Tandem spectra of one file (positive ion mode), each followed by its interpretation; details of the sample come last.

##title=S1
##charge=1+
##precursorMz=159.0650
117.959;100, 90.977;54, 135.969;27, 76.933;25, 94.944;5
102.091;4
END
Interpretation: Reads as inorganic or metal-containing ion. Estimated probability 0.80. It comes off at 7.7 min.

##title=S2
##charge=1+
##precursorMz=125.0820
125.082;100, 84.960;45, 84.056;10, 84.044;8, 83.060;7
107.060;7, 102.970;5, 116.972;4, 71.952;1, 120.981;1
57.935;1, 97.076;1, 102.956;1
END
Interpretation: Small ions: 84.056 C3H6N3+, 84.044 C4H6NO+, 83.060 C4H7N2+. Often a marker: 84.044 (glutamate or glutamine fragment); isomers are possible. It comes off at 7.6 min.

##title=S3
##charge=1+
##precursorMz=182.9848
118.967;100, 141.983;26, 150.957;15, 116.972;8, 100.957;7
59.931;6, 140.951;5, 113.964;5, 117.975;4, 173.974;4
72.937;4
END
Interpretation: Reads as inorganic or metal-containing ion. Estimated probability 0.80. It comes off at 7.7 min.

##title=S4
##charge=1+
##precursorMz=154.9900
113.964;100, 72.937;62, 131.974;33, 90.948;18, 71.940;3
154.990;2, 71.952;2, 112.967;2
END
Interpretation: Reads as inorganic or metal-containing ion. Estimated probability 0.80. It comes off at 7.6 min.

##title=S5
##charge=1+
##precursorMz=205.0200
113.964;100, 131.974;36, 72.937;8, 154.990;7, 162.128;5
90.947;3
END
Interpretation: Reads as inorganic or metal-containing ion. Estimated probability 0.80. It comes off at 7.6 min.

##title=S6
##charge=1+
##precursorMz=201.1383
201.138;100 "C13H17N2+ precursor", 159.118;3 "C12H15+ loss of CH2N2", 90.982;2
END
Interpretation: C13H17N2+; most likely C13H16N2 as [M+H]+. No structure assigned. This scan alone may not settle the call. Estimated probability 0.83. It comes off at 7.7 min.
Candidates, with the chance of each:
  4-[(2S)-2-phenylbutyl]-4,5-dihydro-1,3-oxazol-2-amine, CCC(CC1COC(N)=N1)c1ccccc1 as [M+H-H2O]+ 11%
  2-(2-methylphenyl)piperidine-1-carbonitrile, Cc1ccccc1C1CCCCN1C#N as [M+H]+ 8%
  1,4,4-trimethyl-1,3-dihydroisoquinoline-2-carbonitrile, CC1c2ccccc2C(C)(C)CN1C#N as [M+H]+ 5%
  other 76%

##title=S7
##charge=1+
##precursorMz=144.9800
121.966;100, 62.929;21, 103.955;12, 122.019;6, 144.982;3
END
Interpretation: Reads as inorganic or metal-containing ion. This scan alone may not settle the call. Estimated probability 0.78. It comes off at 7.6 min.

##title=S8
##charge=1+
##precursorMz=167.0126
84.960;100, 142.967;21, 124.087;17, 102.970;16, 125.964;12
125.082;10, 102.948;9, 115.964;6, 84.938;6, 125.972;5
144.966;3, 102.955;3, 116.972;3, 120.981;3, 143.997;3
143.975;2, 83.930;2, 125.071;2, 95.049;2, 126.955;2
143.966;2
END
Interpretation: Reads as inorganic or metal-containing ion. Estimated probability 0.80. It comes off at 7.7 min.

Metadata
Species: Rattus
Mass spectrometer: Q Exactive
Preparation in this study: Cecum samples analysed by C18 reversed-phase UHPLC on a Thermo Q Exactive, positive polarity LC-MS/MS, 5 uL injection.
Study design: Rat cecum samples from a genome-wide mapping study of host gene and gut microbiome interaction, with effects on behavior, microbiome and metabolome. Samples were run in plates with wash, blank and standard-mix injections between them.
Material: cecum
Method: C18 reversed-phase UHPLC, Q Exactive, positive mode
Data set: SEED - Rat Cecum
MassIVE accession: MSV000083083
